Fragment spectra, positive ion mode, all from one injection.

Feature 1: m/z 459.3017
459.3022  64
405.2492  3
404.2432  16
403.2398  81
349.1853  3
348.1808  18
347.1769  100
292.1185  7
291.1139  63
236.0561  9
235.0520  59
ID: Likely formula C28H43O3P ([M+H]+, ion C28H44O3P+). (p = 0.90). Observed at 8.3 min.
Chance of each structure for C28H43O3P [M+H]+: bis(2,4-ditert-butylphenyl) hydrogen phosphite, CC(C)(C)c1ccc(OP(O)Oc2ccc(C(C)(C)C)cc2C(C)(C)C)c(C(C)(C)C)c1 0.49; bis(3,5-ditert-butylphenyl) hydrogen phosphite, CC(C)(C)c1cc(OP(O)Oc2cc(C(C)(C)C)cc(C(C)(C)C)c2)cc(C(C)(C)C)c1 0.03; bis(3,4-ditert-butylphenyl) hydrogen phosphite, CC(C)(C)c1ccc(OP(O)Oc2ccc(C(C)(C)C)c(C(C)(C)C)c2)cc1C(C)(C)C 0.03; none of these 0.45
Fragment ions: 235.0520 = C12H12O3P+; 291.1139 = C16H20O3P+; 347.1769 = C20H28O3P+; 403.2398 = C24H36O3P+; 459.3022 = C28H44O3P+ precursor

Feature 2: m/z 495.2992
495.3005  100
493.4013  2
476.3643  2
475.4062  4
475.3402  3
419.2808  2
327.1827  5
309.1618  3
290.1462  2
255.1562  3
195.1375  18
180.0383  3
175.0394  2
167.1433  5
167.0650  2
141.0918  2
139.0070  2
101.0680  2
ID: The ion is C29H45NaO3P+. This ion alone may not settle the call. Observed at 8.3 min.

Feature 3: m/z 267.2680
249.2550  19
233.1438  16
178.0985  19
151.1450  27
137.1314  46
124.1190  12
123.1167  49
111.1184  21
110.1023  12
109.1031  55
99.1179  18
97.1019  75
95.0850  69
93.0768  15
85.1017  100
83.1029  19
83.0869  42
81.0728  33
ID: The ion is C18H35O+. This scan alone may not settle the call. Observed at 8.1 min.

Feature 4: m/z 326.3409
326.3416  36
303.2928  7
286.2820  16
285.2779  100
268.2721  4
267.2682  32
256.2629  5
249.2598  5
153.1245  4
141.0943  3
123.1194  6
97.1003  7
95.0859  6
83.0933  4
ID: Neutral losses: C3H9N to 267.2682. Fragments with one fitting formula: 97.1003 C7H13+, 95.0859 C7H11+. Observed at 8.1 min.

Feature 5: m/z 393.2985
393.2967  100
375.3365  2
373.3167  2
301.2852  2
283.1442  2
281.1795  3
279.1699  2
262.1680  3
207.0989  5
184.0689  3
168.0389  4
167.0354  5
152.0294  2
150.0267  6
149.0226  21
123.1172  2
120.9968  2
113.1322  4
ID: Fragments with one fitting formula: 123.1172 C9H15+, 113.1322 C8H17+. Observed at 8.2 min.

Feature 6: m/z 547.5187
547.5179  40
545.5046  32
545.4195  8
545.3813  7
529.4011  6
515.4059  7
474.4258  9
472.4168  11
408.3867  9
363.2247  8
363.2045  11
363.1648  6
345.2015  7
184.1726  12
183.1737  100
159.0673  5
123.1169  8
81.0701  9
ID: Tentative composition C35H67N2O2+. This scan alone may not settle the call. (p = 0.70). Observed at 8.2 min.
Chance of each structure for C35H66N2O2 [M+H]+: CCCCCCCCCCCCCCCCCCCCCCC1CC(=O)N(C2CC(C)(C)NC(C)(C)C2)C1=O (in silico) 0.07; CCCCCCCCCCCCCCCCCCC(C)CC1C(=O)N(C2CC(C)(C)NC(C)(C)C2)C(=O)C1C 0.03; CCCCCCCCCCCCCCCCC(C)C(C)CC1C(=O)N(C2CC(C)(C)NC(C)(C)C2)C(=O)C1C 0.03; none of these 0.87
Fragment ions: 81.0701 = C6H9+; 123.1169 = C9H15+; 183.1737 = C12H23O+; 547.5179 = C35H67N2O2+ precursor

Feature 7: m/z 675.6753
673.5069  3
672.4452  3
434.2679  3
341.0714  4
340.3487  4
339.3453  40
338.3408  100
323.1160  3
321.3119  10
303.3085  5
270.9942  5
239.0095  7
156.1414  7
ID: Tentative composition C44H87N2O2+. (p = 0.63). Observed at 8.3 min.
Fragment ions: 338.3408 = C22H44NO+

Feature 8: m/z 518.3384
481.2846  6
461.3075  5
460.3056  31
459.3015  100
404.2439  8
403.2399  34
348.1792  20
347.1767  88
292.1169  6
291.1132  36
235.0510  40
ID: Likely formula C30H45O4P ([M+NH4]+, ion C30H49NO4P+). (p = 0.74). Observed at 8.3 min.
Chance of each structure for C30H45O4P [M+NH4]+: CC(=O)OP(Oc1ccc(C(C)(C)C)cc1C(C)(C)C)Oc1ccc(C(C)(C)C)cc1C(C)(C)C (in silico) 0.19; none of these 0.81
Fragment ions: 235.0510 = C12H12O3P+; 291.1132 = C16H20O3P+; 347.1767 = C20H28O3P+; 403.2399 = C24H36O3P+; 459.3015 = C28H44O3P+

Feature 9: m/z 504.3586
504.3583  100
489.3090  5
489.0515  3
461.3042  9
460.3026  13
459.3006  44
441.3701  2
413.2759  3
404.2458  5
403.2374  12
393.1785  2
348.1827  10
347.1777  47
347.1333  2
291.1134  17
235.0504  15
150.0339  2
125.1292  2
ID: Tentative composition C32H46N3O2+. This scan alone may not settle the call. (p = 0.80). Observed at 8.3 min.
Fragment ions: 291.1134 = C18H15N2O2+; 403.2374 = C26H31N2O2+; 404.2458 = C26H32N2O2+•; 459.3006 = C30H39N2O2+; 504.3583 = C32H46N3O2+ precursor

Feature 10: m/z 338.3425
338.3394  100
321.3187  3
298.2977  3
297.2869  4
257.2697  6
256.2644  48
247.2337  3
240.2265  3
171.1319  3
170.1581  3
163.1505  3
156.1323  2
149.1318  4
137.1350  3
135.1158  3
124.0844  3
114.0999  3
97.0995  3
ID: Likely formula C22H43NO ([M+H]+, ion C22H44NO+). (p = 0.84). Observed at 8.1 min.
Fragment ions: 135.1158 = C10H15+; 149.1318 = C11H17+; 256.2644 = C16H34NO+; 338.3394 = C22H44NO+ precursor

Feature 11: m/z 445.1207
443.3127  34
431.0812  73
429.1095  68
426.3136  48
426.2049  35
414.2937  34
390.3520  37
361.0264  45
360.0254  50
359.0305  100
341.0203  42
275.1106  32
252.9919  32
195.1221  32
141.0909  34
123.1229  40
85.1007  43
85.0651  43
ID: Fragments with one fitting formula: 85.1007 C6H13+, 85.0651 C5H9O+. Observed at 8.0 min.

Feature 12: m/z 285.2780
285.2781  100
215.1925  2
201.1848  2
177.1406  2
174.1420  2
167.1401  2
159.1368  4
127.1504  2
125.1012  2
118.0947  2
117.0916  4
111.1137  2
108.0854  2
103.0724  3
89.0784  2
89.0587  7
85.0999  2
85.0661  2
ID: Tentative composition C18H37O2+. Observed at 8.1 min.

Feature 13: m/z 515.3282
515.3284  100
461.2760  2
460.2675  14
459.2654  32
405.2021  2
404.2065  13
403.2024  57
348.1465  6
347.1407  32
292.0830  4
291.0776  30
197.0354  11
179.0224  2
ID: Likely formula C31H47O4P ([M+H]+, ion C31H48O4P+). (p = 0.88). Observed at 8.0 min.
Chance of each structure for C31H47O4P [M+H]+: CC(=O)CP(=O)(Oc1ccc(C(C)(C)C)cc1C(C)(C)C)Oc1ccc(C(C)(C)C)cc1C(C)(C)C (in silico) 0.06; CC(C)(C)c1cc2c(c(C(C)(C)C)c1)OP(=O)(O)Oc1c(cc(C(C)(C)C)cc1C(C)(C)C)CCC2 0.06; none of these 0.88
Fragment ions: 197.0354 = C9H10O3P+; 291.0776 = C15H16O4P+; 347.1407 = C19H24O4P+; 403.2024 = C23H32O4P+; 459.2654 = C27H40O4P+; 515.3284 = C31H48O4P+ precursor

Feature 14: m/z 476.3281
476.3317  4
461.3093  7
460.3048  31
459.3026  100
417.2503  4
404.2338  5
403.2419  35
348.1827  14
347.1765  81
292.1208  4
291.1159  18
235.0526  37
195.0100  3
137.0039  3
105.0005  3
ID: Tentatively Elacestrant, CCNCCc1ccc(CN(CC)c2cc(OC)ccc2C2CCc3cc(O)ccc3C2)cc1 (C30H38N2O2, [M+NH4]+). This scan alone may not settle the call. (p = 0.55). Observed at 8.3 min.
Chance of each structure for C30H38N2O2 [M+NH4]+: Elacestrant, CCNCCc1ccc(CN(CC)c2cc(OC)ccc2C2CCc3cc(O)ccc3C2)cc1 0.55; none of these 0.45
Fragment ions: 347.1765 = C22H23N2O2+; 404.2338 = C25H30N3O2+; 459.3026 = C30H39N2O2+

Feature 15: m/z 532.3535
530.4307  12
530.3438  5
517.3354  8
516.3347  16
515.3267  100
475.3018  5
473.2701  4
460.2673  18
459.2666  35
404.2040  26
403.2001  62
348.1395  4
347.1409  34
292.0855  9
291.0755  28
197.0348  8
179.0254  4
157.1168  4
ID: Tentative composition C31H51NO4P+. This ion alone may not settle the call. (p = 0.61). Observed at 8.0 min.
Fragment ions: 197.0348 = C9H10O3P+; 347.1409 = C19H24O4P+; 459.2666 = C27H40O4P+; 515.3267 = C31H48O4P+; 516.3347 = C31H49O4P+•

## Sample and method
Organism or sample type: Homo sapiens
Acquired on: maXis
This injection: material: saliva; method: C18 reverse phase, ESI positive, maXis; extract: methanol-water (4:1); dentition stage: Mixed; clinical group: severe dental caries
Dataset: Children Saliva
Repository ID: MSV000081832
